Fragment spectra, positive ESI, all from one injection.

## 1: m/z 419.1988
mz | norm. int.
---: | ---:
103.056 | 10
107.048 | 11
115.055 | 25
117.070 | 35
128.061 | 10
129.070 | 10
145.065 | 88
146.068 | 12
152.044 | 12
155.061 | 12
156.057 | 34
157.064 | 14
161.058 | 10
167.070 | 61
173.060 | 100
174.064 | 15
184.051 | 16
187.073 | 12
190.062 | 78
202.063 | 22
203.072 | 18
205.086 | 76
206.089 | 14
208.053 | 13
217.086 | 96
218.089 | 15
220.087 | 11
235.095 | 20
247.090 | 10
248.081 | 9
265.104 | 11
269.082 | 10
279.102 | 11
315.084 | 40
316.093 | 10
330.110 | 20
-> Likely calcium adduct ion: CaC17H35N2O7+. RT = 3.4 min

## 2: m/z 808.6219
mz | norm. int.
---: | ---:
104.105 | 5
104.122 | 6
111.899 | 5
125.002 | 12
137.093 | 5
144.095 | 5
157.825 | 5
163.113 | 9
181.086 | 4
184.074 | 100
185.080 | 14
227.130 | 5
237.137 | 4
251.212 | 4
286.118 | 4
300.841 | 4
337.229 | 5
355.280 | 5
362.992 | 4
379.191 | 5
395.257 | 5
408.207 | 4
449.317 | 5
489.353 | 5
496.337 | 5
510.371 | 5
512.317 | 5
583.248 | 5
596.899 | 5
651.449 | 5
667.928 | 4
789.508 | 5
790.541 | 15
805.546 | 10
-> Ion formula probably C47H87NO7P+. RT = 6.5 min

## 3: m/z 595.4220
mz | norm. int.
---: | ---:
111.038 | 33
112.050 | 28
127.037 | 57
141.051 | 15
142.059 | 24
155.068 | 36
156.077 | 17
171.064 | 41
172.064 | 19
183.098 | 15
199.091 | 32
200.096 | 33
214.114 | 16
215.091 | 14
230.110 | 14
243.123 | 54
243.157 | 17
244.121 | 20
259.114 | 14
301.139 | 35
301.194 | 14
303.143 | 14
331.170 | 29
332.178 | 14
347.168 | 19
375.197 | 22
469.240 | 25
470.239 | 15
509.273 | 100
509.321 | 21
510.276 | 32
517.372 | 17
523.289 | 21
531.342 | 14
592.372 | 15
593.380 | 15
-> Ion formula probably C34H59O8+. RT = 6.1 min

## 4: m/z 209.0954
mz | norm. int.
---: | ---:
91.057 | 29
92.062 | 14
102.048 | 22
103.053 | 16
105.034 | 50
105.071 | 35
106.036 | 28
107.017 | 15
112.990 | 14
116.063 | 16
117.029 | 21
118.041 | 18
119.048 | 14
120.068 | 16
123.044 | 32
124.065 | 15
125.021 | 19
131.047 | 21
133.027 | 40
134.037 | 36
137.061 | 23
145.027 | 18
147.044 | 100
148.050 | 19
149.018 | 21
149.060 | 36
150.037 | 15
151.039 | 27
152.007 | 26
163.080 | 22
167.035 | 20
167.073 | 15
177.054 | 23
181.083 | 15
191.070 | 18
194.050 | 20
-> Ion formula probably C15H13O+. This spectrum alone may not be enough to confirm it. Much of the strong signal is not assigned to this ion. RT = 3.4 min

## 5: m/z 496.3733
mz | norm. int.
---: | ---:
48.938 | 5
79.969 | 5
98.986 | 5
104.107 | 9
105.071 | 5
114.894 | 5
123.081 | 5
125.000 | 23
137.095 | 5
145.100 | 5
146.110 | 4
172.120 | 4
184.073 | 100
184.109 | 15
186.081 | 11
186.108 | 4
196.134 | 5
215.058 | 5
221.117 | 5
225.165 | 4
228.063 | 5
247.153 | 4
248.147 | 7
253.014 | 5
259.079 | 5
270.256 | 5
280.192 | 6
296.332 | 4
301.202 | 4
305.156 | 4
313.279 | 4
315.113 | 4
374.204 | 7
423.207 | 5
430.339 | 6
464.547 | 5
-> Ion formula probably C25H55NO6P+. Likely class: Glycerophospholipids. RT = 5.5 min.
Peak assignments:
104.107: C5H14NO+
123.081: C8H11O+
125.000: C2H6O4P+
137.095: C9H13O+
184.073: C5H15NO4P+
184.109: C6H19NO3P+
196.134: C11H18NO2+
221.117: C13H17O3+
228.063: C6H15NO6P+

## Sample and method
Source given for the study: LapTop
MS platform: maXis
Study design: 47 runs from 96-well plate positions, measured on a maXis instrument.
Data set: LapTop v2
